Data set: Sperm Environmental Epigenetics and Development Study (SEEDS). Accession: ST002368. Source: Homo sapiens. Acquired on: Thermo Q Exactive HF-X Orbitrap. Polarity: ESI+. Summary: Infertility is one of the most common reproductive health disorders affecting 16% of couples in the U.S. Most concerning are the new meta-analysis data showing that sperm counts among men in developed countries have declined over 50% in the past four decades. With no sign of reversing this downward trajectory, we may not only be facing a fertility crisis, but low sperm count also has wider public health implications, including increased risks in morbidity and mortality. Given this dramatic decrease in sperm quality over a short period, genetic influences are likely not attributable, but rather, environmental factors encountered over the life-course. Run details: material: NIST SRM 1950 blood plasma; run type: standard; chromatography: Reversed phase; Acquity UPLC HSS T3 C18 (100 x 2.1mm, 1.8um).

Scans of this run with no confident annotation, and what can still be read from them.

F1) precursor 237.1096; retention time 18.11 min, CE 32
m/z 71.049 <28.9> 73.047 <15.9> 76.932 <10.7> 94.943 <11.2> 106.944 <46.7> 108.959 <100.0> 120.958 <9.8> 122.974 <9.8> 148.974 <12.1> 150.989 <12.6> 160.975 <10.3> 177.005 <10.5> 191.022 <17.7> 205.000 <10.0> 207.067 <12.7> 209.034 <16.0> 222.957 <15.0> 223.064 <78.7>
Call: Small ions: 71.049 C4H7O+. No formula scored well. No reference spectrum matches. The spectrum may be mixed.

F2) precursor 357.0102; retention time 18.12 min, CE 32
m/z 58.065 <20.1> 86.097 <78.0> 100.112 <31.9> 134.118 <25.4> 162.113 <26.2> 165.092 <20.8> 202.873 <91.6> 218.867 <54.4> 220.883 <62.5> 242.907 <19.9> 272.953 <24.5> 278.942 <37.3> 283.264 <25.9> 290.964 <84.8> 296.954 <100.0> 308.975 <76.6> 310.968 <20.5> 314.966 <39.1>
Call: Reads as inorganic or metal-containing ion.

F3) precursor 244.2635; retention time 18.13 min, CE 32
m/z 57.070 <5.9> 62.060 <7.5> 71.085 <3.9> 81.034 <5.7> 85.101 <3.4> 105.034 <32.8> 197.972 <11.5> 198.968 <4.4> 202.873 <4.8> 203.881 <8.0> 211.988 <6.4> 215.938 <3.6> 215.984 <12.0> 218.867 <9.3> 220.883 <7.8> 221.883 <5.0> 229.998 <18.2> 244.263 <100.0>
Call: Ion C15H34NO+, likely [M+H]+ of C15H33NO; structure open. The spectrum may be mixed.

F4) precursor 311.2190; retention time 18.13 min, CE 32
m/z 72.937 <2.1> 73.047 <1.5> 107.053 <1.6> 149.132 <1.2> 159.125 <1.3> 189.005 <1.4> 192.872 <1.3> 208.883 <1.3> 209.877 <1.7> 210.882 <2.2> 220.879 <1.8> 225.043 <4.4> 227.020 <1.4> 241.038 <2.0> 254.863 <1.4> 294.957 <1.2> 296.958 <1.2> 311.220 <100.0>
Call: Reads as magnesium adduct ion (MgC18H32ONa+). This scan alone may not settle the call.

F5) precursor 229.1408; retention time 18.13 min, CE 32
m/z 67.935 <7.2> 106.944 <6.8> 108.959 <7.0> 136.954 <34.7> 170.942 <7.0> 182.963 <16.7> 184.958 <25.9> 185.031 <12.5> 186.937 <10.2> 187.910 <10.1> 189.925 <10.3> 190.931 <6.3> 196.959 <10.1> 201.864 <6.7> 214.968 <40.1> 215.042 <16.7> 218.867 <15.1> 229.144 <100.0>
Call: Reads as inorganic or metal-containing ion. The spectrum may be mixed.

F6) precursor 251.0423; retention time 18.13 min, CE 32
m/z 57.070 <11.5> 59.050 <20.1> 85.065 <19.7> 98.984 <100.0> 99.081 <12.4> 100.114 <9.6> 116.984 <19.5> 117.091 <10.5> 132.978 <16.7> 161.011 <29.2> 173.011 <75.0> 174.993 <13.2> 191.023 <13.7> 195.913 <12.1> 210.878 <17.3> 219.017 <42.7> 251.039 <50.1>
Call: Mass differences fit CH4O to 219.017. Small ions: 85.065 C5H9O+, 59.050 C3H7O+, 57.070 C4H9+. Tentative formulas, best first: C7H12N2O6P+ (score 0.08, explains 56%). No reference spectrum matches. The spectrum may be mixed.

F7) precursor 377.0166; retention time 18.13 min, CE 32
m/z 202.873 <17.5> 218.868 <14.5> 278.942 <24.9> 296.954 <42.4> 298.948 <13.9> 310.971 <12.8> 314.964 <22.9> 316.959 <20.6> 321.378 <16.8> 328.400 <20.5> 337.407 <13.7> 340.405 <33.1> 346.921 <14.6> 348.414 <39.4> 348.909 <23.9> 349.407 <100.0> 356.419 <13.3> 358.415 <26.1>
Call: Reads as inorganic or metal-containing ion. This scan alone may not settle the call.

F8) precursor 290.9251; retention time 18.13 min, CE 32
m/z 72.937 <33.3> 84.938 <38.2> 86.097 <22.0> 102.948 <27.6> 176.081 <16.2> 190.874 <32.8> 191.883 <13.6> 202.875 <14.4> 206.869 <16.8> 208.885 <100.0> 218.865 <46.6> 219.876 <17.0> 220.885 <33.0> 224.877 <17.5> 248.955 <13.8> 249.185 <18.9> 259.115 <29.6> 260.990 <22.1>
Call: Reads as inorganic or metal-containing ion. The spectrum may be mixed.

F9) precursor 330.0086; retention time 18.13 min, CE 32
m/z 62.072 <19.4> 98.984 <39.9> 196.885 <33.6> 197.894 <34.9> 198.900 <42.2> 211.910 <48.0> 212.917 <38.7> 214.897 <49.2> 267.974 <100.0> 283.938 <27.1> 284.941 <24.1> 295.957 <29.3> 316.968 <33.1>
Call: Reads as inorganic or metal-containing ion.

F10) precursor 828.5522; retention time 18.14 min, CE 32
m/z 71.073 <8.6> 79.054 <4.3> [C6H7+] 81.070 <6.8> [C6H9+] 85.101 <5.1> [C6H13+] 86.096 <51.2> [C5H12N+] 91.055 <6.1> [C7H7+] 95.086 <8.5> [C7H11+] 113.960 <4.3> 146.982 <92.1> [C2H5NaO4P+] 163.014 <5.6> 184.074 <17.1> [C5H15NO4P+] 513.243 <4.4> 526.336 <5.3> 623.502 <13.8> 645.486 <100.0> 769.478 <50.2> [C43H71NaO8P+ loss of C3H9N] 828.554 <23.6> [C46H80NNaO8P+ (precursor)]
Call: Ion C46H80NNaO8P+, likely [M+Na]+ of C46H80NO8P; structure open. Likely class: Glycerophospholipids.

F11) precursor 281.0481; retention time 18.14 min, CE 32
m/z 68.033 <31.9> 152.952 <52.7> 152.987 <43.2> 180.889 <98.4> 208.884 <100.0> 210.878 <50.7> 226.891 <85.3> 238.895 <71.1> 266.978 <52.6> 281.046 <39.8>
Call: Reads as inorganic or metal-containing ion.

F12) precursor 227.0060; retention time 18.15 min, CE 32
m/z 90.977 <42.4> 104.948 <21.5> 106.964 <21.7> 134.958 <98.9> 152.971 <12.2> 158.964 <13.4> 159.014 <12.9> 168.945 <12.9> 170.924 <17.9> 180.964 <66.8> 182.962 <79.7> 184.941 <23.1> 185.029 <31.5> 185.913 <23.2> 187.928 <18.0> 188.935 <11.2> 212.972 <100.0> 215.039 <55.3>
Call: Reads as inorganic or metal-containing ion. The spectrum may be mixed.

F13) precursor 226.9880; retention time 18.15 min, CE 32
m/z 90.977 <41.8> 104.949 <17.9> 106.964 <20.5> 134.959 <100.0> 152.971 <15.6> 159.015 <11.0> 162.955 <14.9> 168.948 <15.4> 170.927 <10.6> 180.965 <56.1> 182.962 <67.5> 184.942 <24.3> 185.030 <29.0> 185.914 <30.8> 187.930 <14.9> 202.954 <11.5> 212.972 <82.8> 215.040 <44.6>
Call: Reads as inorganic or metal-containing ion. The spectrum may be mixed.

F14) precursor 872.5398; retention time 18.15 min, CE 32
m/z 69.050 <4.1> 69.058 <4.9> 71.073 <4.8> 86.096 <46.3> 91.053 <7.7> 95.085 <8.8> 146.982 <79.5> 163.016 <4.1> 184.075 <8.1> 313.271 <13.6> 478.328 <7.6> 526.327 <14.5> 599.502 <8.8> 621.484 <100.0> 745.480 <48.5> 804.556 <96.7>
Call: Small ions: 95.085 C7H11+, 86.096 C5H12N+. No formula scored well. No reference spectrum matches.

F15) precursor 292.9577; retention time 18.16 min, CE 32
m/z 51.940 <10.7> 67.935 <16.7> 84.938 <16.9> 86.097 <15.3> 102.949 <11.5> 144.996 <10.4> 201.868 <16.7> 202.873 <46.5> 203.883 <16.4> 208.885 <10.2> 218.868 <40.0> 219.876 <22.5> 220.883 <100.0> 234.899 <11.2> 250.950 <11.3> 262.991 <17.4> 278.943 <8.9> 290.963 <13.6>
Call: Reads as inorganic or metal-containing ion. The spectrum may be mixed.
